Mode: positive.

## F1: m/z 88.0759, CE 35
- 57.4262[0.118]
- 60.0447[1.000] C2H6NO+ loss of C2H4
- 70.0654[0.218] C4H8N+ loss of H2O
- 76.7588[0.112]
- 88.0762[0.608] C4H10NO+ precursor
Annotation?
Ion C4H10NO+, likely [M+H]+ of C4H9NO; structure open. (p = 0.97). Elutes at 22.1 min.
Ranked candidates for C4H9NO [M+H]+: N-ethylacetamide, CCNC(C)=O 0.41; something else 0.59

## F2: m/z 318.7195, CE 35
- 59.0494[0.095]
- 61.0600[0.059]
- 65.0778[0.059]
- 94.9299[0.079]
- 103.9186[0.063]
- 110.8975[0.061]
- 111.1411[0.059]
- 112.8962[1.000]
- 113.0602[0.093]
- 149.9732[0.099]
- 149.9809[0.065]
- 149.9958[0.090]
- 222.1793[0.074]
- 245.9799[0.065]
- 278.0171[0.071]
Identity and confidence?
Likely inorganic or metal-containing ion. (p = 0.80) The spectrum may be mixed. Elutes at 22.1 min.

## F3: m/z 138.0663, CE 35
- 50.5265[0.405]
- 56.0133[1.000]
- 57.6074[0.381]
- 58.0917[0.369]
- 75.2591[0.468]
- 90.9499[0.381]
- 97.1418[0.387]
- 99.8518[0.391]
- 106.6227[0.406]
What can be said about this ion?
The ion is C6H8N3O+. Some main peaks are unassigned, so the spectrum may be mixed. Elutes at 22.1 min.

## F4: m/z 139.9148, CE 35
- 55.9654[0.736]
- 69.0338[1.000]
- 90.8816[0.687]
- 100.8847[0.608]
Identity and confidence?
Likely inorganic or metal-containing ion. (p = 0.65). Elutes at 22.1 min.

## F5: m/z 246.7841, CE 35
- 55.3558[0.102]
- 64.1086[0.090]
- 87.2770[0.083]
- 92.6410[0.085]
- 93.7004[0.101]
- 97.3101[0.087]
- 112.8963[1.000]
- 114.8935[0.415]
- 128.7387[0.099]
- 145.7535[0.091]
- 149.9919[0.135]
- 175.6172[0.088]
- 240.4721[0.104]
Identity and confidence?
Likely inorganic or metal-containing ion. (p = 0.80). Elutes at 22.1 min.

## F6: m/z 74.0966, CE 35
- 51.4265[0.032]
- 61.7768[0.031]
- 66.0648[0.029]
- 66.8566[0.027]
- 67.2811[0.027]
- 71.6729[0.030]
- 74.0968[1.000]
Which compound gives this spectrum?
The ion is C4H12N+. This scan alone may not settle the call. Elutes at 22.1 min.

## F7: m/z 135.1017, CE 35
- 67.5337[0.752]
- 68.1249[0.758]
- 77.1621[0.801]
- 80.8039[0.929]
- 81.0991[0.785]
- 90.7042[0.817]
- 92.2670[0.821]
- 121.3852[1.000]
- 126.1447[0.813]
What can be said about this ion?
The ion is C6H15O3+. This scan alone may not settle the call. Some main peaks are unassigned, so the spectrum may be mixed. Elutes at 22.1 min.

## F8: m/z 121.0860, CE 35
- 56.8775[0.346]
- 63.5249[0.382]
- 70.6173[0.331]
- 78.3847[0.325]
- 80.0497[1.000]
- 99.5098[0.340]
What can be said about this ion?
Tentative composition C5H13O3+. This scan alone may not settle the call. Some main peaks are unassigned, so the spectrum may be mixed. Elutes at 22.2 min.

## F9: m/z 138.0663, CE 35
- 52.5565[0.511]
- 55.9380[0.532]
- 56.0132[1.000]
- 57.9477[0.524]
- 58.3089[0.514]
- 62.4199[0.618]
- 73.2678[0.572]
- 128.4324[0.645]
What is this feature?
The ion is C6H8N3O+. Some main peaks are unassigned, so the spectrum may be mixed. Elutes at 22.2 min.

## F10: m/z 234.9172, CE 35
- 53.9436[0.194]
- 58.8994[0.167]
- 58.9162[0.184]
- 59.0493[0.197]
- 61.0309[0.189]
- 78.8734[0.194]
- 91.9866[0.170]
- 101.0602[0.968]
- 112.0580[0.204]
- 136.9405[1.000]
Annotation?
Losses from the precursor: H3PO4 to 136.9405. Formula: undetermined. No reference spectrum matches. The spectrum may be mixed. Elutes at 22.2 min.

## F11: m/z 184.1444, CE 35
- 62.9446[0.106]
- 84.0813[0.700] C5H10N+
- 96.0810[0.513] C6H10N+ loss of C3H8N2O
- 125.1079[1.000] C7H13N2+ loss of C2H5NO
- 135.9671[0.107]
- 144.8419[0.146]
- 156.0207[0.120]
- 184.1453[0.147] C9H18N3O+ precursor
What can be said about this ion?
Tentative composition C9H18N3O+. (p = 0.82). Elutes at 22.2 min.

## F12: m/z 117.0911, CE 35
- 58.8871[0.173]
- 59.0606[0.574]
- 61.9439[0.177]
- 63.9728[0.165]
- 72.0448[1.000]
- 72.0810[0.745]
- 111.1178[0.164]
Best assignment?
Tentative composition C6H13O2+. May be an in-source fragment. Some main peaks are unassigned, so the spectrum may be mixed. The spectrum may be mixed. Elutes at 22.2 min.

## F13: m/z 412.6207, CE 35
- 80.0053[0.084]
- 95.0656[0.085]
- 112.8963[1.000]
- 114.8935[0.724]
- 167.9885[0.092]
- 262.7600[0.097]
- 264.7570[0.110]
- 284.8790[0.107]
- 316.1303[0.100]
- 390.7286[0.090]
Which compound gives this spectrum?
Likely inorganic or metal-containing ion. This scan alone may not settle the call. (p = 0.78). Elutes at 22.2 min.

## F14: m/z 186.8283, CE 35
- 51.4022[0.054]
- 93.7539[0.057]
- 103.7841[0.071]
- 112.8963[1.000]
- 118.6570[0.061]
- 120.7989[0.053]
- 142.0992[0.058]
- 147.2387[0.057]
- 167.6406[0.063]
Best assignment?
Likely inorganic or metal-containing ion. This scan alone may not settle the call. (p = 0.78). Elutes at 22.2 min.

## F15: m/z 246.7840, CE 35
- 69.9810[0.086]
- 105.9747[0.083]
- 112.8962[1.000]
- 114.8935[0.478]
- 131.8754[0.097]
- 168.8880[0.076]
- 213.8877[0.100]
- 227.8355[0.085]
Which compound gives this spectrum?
Likely inorganic or metal-containing ion. (p = 0.80). Elutes at 22.2 min.

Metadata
Organism or sample type: Vibrio cholerae
Instrument: Thermo Fusion Orbitrap
Method: hilic pos
Material: bacterial cells
Strain: N16961 background
Dataset: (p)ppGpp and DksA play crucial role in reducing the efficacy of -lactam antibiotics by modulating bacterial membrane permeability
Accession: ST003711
